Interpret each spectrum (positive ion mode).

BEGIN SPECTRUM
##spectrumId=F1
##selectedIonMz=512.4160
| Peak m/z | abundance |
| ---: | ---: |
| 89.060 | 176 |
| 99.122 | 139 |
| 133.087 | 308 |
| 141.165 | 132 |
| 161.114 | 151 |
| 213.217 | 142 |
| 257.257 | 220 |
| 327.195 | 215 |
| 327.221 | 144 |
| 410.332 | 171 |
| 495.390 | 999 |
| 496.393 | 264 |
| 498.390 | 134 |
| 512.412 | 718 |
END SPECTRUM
Tentative composition C26H58NO8+. Some main peaks are unassigned, so the spectrum may be mixed. Eluted at 410 s.

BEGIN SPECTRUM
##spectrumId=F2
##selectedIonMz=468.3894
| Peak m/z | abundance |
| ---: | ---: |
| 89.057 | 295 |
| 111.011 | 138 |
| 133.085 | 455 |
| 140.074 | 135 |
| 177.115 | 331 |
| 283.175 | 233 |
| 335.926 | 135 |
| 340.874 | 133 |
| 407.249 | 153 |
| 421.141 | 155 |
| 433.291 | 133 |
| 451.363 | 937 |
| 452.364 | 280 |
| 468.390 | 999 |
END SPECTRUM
Tentative composition C24H54NO7+. Eluted at 413 s.

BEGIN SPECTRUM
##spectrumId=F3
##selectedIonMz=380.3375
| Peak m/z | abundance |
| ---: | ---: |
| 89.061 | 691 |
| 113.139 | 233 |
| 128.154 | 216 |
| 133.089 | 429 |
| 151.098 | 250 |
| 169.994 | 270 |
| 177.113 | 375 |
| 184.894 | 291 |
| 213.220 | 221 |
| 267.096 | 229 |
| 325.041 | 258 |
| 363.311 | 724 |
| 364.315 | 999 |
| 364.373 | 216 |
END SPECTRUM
Tentative composition C20H46NO5+. Eluted at 413 s.

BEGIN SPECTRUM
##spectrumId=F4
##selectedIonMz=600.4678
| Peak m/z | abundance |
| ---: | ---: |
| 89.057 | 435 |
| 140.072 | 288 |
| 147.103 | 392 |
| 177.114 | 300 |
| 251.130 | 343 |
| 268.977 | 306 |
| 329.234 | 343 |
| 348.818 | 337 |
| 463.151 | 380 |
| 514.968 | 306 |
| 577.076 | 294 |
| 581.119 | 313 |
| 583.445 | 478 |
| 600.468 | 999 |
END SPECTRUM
Tentative composition C30H66NO10+. Some main peaks are unassigned, so the spectrum may be mixed. Eluted at 413 s.

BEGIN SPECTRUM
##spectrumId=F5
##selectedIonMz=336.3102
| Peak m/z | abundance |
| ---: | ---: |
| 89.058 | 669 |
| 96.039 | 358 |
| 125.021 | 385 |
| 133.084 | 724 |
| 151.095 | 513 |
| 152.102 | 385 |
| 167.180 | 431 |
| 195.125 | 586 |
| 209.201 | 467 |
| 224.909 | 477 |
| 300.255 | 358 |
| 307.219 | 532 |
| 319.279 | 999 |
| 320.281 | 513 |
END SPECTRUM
Tentative composition C18H42NO4+. A better scan would help confirm this. Some main peaks are unassigned, so the spectrum may be mixed. Eluted at 415 s.

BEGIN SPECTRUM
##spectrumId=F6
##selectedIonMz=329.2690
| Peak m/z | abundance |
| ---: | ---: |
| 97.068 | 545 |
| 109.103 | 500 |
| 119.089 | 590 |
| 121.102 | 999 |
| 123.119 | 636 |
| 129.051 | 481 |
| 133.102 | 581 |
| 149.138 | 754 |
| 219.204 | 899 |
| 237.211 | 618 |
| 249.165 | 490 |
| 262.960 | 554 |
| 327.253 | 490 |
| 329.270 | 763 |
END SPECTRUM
Tentative composition C19H37O4+. Some main peaks are unassigned, so the spectrum may be mixed. Eluted at 416 s.

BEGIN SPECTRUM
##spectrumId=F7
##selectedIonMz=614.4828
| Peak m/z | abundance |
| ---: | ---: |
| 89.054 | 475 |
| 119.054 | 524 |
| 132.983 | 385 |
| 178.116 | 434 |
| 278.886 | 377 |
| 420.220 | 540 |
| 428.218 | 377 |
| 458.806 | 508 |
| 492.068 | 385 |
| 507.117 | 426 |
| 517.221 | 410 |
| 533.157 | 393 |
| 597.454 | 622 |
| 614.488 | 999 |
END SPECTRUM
Tentative composition C31H68NO10+. A better scan would help confirm this. Some main peaks are unassigned, so the spectrum may be mixed. Eluted at 418 s.

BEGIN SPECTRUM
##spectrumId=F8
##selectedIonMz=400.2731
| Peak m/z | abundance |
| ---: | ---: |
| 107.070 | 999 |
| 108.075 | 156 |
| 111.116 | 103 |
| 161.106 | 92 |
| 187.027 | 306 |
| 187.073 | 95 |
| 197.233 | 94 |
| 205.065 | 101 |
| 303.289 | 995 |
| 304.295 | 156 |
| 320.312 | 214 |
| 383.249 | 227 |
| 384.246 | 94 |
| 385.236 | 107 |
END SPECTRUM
Likely formula C18H38O6S ([M+NH4]+, ion C18H42NO6S+). Class: Organic sulfuric acids and derivatives. A better scan would help confirm this. Estimated probability 0.78. Eluted at 418 s.
Peak assignments: m/z 383.249 C18H39O6S+ loss of NH3 | m/z 303.289 C18H39O3+ loss of H3NO3S | m/z 187.027 C4H11O6S+ | m/z 111.116 C8H15+ | m/z 107.070 C4H11O3+
Structure candidates for C18H38O6S [M+NH4]+, most likely first: 2-(2-tetradecoxyethoxy)ethyl hydrogen sulfate, CCCCCCCCCCCCCCOCCOCCOS(=O)(=O)O 37% | other 63%

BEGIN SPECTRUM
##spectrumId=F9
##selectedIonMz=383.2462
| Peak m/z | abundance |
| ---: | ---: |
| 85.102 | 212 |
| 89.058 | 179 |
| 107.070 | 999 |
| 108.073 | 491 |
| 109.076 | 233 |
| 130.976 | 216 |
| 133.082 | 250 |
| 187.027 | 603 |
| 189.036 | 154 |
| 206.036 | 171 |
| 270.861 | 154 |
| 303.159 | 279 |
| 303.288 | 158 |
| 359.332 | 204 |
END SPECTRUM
Tentative composition C18H39O6S+. Another ion of the same compound would help confirm this. Eluted at 419 s.

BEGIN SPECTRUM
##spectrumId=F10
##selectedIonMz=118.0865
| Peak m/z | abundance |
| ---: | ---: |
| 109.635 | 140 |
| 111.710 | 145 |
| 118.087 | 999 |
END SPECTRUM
Ion formula C5H12NO2+; adduct and structure open. A better scan would help confirm this. Eluted at 419 s.

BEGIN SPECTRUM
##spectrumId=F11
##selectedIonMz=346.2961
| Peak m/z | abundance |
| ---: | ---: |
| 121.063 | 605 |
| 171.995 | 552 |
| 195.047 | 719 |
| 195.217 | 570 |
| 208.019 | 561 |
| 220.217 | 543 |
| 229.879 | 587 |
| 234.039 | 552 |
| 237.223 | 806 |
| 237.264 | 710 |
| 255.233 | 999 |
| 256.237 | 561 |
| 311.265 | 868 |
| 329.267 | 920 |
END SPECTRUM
Tentative composition C19H40NO4+. Some main peaks are unassigned, so the spectrum may be mixed. Eluted at 421 s.

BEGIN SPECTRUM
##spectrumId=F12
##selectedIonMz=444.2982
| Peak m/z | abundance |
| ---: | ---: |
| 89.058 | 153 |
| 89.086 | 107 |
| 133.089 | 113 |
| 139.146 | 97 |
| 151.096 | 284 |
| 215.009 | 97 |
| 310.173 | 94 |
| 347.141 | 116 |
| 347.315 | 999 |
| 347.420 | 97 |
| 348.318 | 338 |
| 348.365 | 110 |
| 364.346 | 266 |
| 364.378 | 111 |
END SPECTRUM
Likely formula C20H42O7S ([M+NH4]+, ion C20H46NO7S+). Class: Organic sulfuric acids and derivatives. A better scan would help confirm this. Estimated probability 0.91. Eluted at 423 s.
Peak assignments: m/z 347.315 C20H43O4+ loss of H3NO3S | m/z 151.096 C6H15O4+
Structure candidates for C20H42O7S [M+NH4]+, most likely first: 2-[2-(2-tetradecoxyethoxy)ethoxy]ethyl hydrogen sulfate, CCCCCCCCCCCCCCOCCOCCOCCOS(=O)(=O)O 45% | other 55%

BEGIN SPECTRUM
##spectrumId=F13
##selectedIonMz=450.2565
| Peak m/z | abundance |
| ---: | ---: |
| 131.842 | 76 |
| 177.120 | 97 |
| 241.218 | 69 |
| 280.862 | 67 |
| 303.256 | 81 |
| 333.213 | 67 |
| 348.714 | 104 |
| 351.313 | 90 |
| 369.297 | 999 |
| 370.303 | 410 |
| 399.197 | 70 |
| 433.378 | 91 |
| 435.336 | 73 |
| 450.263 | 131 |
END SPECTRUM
Tentative composition C20H42NaO7S+. The selected precursor is its M+1 isotope peak. Estimated probability 0.55. Eluted at 426 s.

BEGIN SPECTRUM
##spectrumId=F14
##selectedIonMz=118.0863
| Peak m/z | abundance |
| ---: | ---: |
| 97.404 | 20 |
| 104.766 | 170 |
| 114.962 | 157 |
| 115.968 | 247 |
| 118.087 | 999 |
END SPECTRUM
Tentative composition C5H12NO2+. A better scan would help confirm this. Eluted at 427 s.

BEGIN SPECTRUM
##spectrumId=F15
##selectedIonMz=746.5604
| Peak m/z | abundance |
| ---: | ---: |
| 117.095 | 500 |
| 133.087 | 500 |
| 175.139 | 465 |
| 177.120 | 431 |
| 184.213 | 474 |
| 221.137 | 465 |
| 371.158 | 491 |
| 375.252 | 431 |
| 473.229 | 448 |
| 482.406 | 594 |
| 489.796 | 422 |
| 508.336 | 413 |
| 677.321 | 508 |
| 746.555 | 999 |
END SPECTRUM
Tentative composition C37H80NO13+. A better scan would help confirm this. Some main peaks are unassigned, so the spectrum may be mixed. Eluted at 427 s.

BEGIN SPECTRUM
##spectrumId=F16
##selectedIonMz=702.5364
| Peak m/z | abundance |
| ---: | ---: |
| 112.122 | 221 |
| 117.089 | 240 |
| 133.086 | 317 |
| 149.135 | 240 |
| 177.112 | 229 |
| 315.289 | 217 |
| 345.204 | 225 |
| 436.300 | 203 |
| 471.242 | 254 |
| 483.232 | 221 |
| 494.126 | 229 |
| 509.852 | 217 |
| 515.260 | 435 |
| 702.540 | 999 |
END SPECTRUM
Tentative composition C35H76NO12+. A better scan would help confirm this. Some main peaks are unassigned, so the spectrum may be mixed. Eluted at 428 s.

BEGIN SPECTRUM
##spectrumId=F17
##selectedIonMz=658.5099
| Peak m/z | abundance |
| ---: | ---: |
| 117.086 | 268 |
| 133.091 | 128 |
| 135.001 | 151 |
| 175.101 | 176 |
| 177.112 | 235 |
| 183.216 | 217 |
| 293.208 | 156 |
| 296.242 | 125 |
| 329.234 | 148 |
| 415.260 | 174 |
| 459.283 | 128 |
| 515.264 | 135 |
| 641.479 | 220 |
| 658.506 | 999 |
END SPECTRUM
Tentative composition C33H72NO11+. A better scan would help confirm this. Eluted at 430 s.

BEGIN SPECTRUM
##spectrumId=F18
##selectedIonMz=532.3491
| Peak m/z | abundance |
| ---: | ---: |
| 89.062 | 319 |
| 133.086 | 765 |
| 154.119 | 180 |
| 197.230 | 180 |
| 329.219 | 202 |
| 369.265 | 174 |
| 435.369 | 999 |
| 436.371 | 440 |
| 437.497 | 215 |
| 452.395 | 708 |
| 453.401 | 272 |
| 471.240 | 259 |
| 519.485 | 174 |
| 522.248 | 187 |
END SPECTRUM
Tentative composition C24H54NO9S+. A better scan would help confirm this. Some main peaks are unassigned, so the spectrum may be mixed. Eluted at 430 s.

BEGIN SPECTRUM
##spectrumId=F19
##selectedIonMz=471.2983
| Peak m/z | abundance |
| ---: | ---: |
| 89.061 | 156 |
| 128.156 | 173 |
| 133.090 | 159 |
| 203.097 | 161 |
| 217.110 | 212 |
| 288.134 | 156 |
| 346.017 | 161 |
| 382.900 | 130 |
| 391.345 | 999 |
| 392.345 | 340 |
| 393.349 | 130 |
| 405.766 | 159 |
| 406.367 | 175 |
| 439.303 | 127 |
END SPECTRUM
Ion formula C22H47O8S+; adduct and structure open. A better scan would help confirm this. Some main peaks are unassigned, so the spectrum may be mixed. Eluted at 430 s.

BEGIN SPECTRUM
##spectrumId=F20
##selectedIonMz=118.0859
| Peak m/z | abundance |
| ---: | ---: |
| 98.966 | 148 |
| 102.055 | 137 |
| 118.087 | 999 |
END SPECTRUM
Ion formula C5H12NO2+; adduct and structure open. Eluted at 433 s.

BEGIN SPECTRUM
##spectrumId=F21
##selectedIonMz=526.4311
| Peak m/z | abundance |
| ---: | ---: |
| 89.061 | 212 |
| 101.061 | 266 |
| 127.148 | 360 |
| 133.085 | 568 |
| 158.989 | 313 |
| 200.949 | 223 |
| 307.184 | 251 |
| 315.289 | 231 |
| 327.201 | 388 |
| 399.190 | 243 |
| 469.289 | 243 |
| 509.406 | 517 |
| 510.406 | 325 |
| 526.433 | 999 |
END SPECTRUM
Tentative composition C27H60NO8+. A better scan would help confirm this. Some main peaks are unassigned, so the spectrum may be mixed. Eluted at 434 s.

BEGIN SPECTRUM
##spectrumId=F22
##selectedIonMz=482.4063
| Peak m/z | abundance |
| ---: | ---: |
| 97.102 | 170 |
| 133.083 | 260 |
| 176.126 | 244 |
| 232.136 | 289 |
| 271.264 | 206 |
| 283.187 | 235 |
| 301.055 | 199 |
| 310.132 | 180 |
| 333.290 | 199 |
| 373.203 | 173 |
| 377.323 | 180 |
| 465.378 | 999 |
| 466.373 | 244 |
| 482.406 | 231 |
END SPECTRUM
Ion formula C25H56NO7+; adduct and structure open. A better scan would help confirm this. Some main peaks are unassigned, so the spectrum may be mixed. Eluted at 434 s.

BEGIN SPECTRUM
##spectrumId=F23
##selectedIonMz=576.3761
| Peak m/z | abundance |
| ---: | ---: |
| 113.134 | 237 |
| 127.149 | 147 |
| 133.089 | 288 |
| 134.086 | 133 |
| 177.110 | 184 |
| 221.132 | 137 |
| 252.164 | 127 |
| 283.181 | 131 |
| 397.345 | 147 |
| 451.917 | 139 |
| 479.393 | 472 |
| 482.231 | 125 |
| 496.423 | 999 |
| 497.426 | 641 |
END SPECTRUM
By mass alone: 127.149 C9H19+. Formula: undetermined. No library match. Eluted at 436 s.

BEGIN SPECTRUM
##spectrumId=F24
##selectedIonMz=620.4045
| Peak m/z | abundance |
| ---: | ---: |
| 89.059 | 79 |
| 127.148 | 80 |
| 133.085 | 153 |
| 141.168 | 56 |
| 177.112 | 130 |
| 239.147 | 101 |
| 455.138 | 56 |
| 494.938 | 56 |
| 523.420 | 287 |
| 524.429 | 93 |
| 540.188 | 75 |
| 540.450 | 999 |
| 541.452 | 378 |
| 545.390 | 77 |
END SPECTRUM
Tentative composition C28H62NO11S+. Another ion of the same compound would help confirm this. Eluted at 437 s.

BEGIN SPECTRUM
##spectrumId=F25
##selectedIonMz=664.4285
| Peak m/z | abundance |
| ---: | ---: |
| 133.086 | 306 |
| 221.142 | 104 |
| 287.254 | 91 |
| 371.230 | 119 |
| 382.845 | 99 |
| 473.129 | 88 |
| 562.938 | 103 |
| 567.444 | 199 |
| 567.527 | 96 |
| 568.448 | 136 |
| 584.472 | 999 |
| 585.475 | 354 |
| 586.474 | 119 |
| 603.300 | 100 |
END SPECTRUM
Losses from the precursor: SO3 to 584.472. Formula: undetermined. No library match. Eluted at 437 s.

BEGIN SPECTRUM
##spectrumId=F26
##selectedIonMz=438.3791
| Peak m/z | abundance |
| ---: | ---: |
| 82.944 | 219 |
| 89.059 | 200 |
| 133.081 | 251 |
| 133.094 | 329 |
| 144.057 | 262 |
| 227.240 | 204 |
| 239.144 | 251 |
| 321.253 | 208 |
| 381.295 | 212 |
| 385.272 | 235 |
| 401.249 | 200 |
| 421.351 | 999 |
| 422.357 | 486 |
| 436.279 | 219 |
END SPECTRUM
Ion formula C23H52NO6+; adduct and structure open. A better scan would help confirm this. Some main peaks are unassigned, so the spectrum may be mixed. Eluted at 437 s.

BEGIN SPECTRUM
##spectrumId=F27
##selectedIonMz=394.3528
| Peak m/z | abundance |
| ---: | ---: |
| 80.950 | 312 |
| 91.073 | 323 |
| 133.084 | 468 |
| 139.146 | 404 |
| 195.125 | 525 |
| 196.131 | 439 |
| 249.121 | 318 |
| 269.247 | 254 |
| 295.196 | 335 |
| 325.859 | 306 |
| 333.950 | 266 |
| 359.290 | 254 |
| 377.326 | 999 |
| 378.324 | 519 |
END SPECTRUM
Ion formula C21H48NO5+; adduct and structure open. A better scan would help confirm this. Some main peaks are unassigned, so the spectrum may be mixed. Eluted at 437 s.

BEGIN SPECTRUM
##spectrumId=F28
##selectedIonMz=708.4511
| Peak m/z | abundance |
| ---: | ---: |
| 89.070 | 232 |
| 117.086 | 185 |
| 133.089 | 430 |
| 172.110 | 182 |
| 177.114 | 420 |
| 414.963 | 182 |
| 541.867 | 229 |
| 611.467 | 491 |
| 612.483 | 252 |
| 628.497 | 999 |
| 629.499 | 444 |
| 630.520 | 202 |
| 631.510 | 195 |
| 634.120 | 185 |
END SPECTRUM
Losses from the precursor: SO3 to 628.497. By mass alone: 89.070 C3H9N2O+. Formula: undetermined. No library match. Eluted at 438 s.

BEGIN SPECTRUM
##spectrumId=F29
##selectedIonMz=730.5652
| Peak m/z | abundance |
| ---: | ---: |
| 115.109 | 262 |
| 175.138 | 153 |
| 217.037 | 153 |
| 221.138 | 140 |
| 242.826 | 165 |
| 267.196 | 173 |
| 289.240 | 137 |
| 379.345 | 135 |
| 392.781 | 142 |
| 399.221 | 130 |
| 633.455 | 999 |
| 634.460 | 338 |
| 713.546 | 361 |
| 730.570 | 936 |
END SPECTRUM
Tentative composition C37H80NO12+. Another ion of the same compound would help confirm this. Eluted at 441 s.

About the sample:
Sample origin: Homo sapiens
Mass spectrometer: maXis
Study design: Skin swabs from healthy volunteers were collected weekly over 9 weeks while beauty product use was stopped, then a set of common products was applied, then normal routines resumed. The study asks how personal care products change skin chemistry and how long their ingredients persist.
Run details: clinical group: healthy; time: week 9; treatment: personal products resumed; material: skin swab, Armpit; method: C18 positive ESI, maXis Q-TOF
Project: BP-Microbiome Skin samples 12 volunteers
